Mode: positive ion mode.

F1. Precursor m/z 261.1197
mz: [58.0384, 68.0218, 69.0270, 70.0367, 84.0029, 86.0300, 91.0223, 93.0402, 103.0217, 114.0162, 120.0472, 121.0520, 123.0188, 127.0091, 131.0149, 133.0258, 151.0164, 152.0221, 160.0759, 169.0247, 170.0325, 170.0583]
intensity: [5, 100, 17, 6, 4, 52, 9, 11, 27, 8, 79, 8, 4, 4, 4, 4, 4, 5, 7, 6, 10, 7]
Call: Composition C14H17N2O3+; not identified further. A better scan would help confirm this. Much of the strong signal is not assigned to this ion. tR 1.0 min.

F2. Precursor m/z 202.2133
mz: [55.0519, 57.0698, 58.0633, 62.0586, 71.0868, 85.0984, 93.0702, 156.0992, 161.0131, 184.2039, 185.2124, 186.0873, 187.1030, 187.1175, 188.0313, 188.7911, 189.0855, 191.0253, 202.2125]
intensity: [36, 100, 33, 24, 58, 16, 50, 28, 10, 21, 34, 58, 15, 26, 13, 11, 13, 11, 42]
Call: Losses from the precursor: H2O to 184.2039. By mass alone: 62.0586 C2H8NO+, 58.0633 C3H8N+. No confident formula. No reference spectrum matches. tR 1.7 min.

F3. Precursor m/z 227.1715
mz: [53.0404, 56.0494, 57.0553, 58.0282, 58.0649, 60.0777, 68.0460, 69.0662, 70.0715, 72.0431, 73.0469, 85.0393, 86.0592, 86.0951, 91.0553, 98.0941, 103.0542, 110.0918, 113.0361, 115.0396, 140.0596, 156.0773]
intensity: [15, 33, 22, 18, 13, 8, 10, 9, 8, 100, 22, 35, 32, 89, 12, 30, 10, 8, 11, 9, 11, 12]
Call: By mass alone: 86.0951 C5H12N+, 58.0649 C3H8N+. Commonly read as 86.0951 (leucine or isoleucine immonium), though other structures fit. No confident formula. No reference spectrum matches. tR 1.4 min.

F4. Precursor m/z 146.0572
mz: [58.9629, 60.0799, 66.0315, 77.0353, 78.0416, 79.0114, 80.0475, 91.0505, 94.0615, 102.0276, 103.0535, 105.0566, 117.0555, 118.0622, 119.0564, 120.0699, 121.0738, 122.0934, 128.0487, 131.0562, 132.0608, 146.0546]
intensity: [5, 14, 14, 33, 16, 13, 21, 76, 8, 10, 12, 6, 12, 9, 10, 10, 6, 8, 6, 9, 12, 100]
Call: Losses from the precursor: CO to 118.0622. No confident formula. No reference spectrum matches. tR 0.7 min.

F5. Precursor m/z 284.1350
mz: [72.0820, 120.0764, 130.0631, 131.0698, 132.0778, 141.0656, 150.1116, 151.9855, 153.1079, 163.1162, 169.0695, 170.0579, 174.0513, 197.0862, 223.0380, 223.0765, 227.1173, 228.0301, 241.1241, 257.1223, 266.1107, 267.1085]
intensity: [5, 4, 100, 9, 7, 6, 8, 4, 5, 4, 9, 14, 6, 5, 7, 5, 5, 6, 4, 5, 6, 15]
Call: Losses from the precursor: NH3 to 267.1085. By mass alone: 150.1116 C6H16NO3+. No confident formula. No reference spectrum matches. tR 1.3 min.

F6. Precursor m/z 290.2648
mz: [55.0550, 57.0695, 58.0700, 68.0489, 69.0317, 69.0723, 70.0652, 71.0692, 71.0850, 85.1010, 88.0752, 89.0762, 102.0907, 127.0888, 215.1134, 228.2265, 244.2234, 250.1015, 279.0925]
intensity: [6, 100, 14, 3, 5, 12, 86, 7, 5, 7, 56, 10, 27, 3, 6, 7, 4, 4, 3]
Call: C16H36NO3+; most likely C16H35NO3 as [M+H]+. No structure assigned. A better scan would help confirm this. Confidence 0.72. tR 1.7 min.
Ranked candidates for C16H32O3 [M+NH4]+: 16-hydroxypalmitic acid, O=C(O)CCCCCCCCCCCCCCCO 0.15; none of these 0.85
Assigned peaks: 55.0550 C4H7+; 57.0695 C4H9+; 69.0317 C4H5O+; 70.0652 C4H8N+; 71.0850 C5H11+; 85.1010 C6H13+; 88.0752 C4H10NO+; 102.0907 C5H12NO+

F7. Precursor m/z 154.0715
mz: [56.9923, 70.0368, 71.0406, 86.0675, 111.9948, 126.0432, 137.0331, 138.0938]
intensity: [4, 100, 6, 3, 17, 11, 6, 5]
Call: Best ion formula, uncertain: C5H8N5O+. A better scan would help confirm this. tR 1.2 min.

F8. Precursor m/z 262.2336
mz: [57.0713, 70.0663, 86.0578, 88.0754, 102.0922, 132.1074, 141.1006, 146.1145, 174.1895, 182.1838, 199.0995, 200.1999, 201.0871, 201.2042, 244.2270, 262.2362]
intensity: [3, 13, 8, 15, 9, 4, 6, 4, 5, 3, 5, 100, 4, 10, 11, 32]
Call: No confident formula. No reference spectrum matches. tR 1.4 min.

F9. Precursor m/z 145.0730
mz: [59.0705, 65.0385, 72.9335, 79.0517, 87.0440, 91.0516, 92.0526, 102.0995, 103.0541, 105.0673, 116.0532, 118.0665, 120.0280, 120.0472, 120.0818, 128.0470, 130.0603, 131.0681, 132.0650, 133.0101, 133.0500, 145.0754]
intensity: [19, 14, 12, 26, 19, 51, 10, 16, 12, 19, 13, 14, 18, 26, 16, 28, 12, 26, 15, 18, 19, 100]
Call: Losses from the precursor: NH3 to 128.0470. By mass alone: 132.0650 C5H10NO3+, 87.0440 C4H7O2+, 65.0385 C5H5+. No confident formula. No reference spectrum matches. tR 1.6 min.

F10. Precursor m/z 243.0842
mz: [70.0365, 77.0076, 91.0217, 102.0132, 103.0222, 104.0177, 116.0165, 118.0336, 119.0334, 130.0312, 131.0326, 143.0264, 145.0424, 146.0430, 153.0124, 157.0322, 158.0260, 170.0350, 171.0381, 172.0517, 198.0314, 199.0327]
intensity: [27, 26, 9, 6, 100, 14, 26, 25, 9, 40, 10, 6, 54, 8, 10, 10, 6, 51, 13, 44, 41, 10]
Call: Best ion formula, uncertain: C12H11N4O2+. A better scan would help confirm this. Much of the strong signal is not assigned to this ion. tR 1.3 min.

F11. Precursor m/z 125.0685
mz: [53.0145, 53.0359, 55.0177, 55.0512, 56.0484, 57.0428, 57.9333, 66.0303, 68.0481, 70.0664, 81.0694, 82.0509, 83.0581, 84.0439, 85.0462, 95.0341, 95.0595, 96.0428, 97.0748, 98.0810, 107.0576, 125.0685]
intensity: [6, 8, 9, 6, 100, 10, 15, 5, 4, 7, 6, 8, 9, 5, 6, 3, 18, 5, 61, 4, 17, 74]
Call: Losses from the precursor: H2O to 107.0576, CO to 97.0748. By mass alone: 70.0664 C4H8N+, 56.0484 C3H6N+. No confident formula. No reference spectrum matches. tR 0.7 min.

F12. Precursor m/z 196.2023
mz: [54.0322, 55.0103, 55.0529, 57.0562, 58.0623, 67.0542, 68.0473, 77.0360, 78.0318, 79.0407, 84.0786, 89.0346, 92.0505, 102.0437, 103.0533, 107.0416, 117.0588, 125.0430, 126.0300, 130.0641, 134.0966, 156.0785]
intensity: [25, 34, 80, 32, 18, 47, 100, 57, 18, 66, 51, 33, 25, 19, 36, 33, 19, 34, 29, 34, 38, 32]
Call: No confident formula. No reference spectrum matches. tR 1.6 min.

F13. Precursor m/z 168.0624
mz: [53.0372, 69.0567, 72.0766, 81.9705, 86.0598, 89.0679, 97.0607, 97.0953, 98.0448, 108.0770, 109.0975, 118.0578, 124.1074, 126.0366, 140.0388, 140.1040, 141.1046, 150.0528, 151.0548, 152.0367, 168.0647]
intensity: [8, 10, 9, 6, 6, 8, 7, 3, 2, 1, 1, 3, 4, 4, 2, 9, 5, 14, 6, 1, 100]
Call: Losses from the precursor: H2O to 150.0528. By mass alone: 86.0598 C4H8NO+. No confident formula. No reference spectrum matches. tR 1.6 min.

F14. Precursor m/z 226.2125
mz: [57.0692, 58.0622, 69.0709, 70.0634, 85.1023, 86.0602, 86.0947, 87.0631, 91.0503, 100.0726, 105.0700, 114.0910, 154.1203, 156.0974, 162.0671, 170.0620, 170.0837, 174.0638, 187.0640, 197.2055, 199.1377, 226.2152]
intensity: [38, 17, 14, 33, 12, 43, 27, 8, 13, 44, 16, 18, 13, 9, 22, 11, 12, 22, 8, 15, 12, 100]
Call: By mass alone: 86.0947 C5H12N+, 70.0634 C4H8N+. Commonly read as 86.0947 (leucine or isoleucine immonium), 70.0634 (proline immonium), though other structures fit. No confident formula. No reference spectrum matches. tR 1.7 min.

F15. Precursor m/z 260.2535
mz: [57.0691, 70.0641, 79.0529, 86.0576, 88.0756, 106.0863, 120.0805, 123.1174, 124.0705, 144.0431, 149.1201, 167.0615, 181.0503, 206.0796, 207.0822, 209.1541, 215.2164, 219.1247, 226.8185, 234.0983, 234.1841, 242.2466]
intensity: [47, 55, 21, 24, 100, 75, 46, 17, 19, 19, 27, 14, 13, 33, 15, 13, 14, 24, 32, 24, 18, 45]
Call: By mass alone: 57.0691 C4H9+. No confident formula. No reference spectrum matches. tR 1.8 min.

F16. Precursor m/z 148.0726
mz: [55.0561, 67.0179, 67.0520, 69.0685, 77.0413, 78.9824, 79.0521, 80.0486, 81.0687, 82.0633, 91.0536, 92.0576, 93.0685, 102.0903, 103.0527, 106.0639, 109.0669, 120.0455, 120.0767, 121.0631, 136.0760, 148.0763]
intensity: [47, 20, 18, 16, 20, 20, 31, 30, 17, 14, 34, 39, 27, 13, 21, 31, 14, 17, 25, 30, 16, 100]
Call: Losses from the precursor: HCN to 121.0631, CO to 120.0767. By mass alone: 69.0685 C5H9+. No confident formula. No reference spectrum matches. tR 1.8 min.

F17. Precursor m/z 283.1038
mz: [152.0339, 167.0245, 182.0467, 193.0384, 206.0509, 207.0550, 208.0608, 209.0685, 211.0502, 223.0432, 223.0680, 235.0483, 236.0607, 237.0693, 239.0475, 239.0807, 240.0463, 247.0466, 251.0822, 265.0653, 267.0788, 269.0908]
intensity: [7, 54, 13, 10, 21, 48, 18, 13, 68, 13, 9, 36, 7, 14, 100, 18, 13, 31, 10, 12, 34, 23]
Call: Best ion formula, uncertain: C16H15N2O3+. A better scan would help confirm this. Confidence 0.82. tR 1.0 min.
Assigned peaks: 152.0339 C7H6NO3+; 207.0550 C13H7N2O+; 209.0685 C13H9N2O+; 211.0502 C12H7N2O2+; 239.0807 C14H11N2O2+; 251.0822 C15H11N2O2+; 269.0908 C15H13N2O3+

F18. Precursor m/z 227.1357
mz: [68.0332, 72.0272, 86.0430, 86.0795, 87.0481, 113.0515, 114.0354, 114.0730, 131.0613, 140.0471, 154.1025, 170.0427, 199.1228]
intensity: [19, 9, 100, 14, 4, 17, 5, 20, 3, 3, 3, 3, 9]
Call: Best ion formula, uncertain: C11H19N2O3+. A better scan would help confirm this. Much of the strong signal is not assigned to this ion. tR 0.9 min.

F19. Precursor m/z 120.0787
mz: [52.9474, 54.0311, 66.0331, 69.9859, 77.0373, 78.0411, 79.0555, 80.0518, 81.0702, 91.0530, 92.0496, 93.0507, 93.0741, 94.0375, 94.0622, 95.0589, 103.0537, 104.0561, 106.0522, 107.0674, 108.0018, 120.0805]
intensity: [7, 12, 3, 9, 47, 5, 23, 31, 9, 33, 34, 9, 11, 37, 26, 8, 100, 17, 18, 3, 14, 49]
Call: Best ion formula, uncertain: C6H11NNa+. This ion alone may not settle the call. tR 1.4 min.

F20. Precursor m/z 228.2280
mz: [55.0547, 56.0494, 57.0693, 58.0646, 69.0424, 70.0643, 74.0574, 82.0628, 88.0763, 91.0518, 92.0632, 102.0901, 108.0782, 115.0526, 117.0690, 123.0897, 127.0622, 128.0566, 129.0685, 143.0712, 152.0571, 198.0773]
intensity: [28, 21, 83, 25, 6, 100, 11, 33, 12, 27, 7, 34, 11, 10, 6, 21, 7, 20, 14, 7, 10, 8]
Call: No confident formula. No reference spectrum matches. tR 1.7 min.

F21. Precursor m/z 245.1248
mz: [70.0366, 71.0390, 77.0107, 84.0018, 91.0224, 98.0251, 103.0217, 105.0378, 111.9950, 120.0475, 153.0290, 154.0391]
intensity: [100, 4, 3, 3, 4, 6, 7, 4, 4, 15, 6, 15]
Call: Best ion formula, uncertain: C14H17N2O2+. A better scan would help confirm this. Much of the strong signal is not assigned to this ion. tR 1.2 min.

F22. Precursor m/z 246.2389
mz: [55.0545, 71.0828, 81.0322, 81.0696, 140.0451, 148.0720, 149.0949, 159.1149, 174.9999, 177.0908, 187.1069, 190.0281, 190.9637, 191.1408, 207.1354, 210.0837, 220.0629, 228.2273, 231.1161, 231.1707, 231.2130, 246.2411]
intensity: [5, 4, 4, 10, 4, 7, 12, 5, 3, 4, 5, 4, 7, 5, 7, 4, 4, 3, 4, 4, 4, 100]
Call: Losses from the precursor: H2O to 228.2273. No confident formula. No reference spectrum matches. tR 1.8 min.

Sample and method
Source: Antarctic bacteria
Acquired on: Agilent QTOF
Sample metadata: treatment: untreated control; medium: YEME
Dataset: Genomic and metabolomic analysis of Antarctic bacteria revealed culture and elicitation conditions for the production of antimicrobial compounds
